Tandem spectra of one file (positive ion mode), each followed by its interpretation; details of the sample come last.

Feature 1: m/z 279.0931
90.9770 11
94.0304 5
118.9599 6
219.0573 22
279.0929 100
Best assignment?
The ion is C18H16OP+. A better scan would help confirm this. Eluted at 563 s.

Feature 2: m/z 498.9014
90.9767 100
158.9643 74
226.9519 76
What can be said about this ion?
Reads as salt cluster ion (C7H3O10F6Na6+). Eluted at 552 s.

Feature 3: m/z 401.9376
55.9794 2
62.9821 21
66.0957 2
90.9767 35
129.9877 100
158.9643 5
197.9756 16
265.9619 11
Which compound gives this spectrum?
Reads as inorganic or metal-containing ion. Eluted at 564 s.

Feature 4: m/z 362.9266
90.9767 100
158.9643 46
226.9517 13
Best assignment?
Reads as salt cluster ion (C5H5O10Na6+). Eluted at 553 s.

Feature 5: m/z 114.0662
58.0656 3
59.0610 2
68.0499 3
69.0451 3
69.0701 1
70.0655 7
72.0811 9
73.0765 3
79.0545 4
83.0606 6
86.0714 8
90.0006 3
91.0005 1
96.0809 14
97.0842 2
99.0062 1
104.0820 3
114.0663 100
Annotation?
Best ion formula, uncertain: C4H8N3O+. Eluted at 565 s.

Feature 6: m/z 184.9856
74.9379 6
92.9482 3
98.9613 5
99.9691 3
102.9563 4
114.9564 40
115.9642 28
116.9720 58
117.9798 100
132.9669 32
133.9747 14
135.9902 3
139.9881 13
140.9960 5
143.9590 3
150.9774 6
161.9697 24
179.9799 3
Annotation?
Reads as inorganic or metal-containing ion. Eluted at 562 s.

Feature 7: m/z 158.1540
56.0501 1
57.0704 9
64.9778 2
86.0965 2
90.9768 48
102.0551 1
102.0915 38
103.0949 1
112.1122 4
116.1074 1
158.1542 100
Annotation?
Ion C9H20NO+, likely [M+H]+ of C9H19NO; structure open. Eluted at 554 s.

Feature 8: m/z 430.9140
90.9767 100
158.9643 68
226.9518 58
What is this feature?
Reads as salt cluster ion (C6H6O12Na7+). Eluted at 555 s.

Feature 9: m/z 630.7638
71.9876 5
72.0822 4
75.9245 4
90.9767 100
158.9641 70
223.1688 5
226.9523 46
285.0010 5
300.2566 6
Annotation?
Reads as inorganic or metal-containing ion. Eluted at 564 s.

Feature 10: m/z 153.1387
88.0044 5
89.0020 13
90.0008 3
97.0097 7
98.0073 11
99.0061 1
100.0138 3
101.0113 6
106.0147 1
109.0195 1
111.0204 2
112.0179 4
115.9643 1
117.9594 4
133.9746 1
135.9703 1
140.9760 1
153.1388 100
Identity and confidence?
Best ion formula, uncertain: C9H17N2+. A better scan would help confirm this. Eluted at 559 s.

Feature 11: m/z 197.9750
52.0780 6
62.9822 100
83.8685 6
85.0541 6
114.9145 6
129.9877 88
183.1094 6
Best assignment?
Reads as inorganic or metal-containing ion. A better scan would help confirm this. Eluted at 565 s.

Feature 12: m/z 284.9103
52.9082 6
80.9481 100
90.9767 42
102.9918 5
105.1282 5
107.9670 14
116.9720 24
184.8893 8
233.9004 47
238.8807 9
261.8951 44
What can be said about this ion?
Reads as inorganic or metal-containing ion. Eluted at 556 s.

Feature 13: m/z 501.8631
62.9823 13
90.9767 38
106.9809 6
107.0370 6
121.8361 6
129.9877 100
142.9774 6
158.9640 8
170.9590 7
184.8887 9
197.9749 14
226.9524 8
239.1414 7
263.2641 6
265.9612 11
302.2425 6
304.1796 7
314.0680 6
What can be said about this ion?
Reads as inorganic or metal-containing ion. Eluted at 562 s.

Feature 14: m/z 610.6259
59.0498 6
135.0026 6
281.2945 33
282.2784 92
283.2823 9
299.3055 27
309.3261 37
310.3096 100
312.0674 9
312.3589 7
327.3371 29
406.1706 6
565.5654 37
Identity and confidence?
Best ion formula, uncertain: C38H80N3O2+. Another ion of the same compound would help confirm this. Eluted at 558 s.
Assigned peaks: 565.5654 C36H73N2O2+ (C2H7N lost) | 327.3371 C20H43N2O+ | 310.3096 C20H40NO+ | 309.3261 C20H41N2+ | 299.3055 C18H39N2O+ | 282.2784 C18H36NO+ | 281.2945 C18H37N2+ | 59.0498 C3H7O+

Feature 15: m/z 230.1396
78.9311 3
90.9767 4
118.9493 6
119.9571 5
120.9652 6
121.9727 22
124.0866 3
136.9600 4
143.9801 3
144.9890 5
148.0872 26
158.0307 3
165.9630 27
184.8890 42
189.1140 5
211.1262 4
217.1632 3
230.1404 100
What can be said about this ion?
Best ion formula, uncertain: C12H16N5+. This spectrum alone may not be enough to confirm it. Eluted at 560 s.
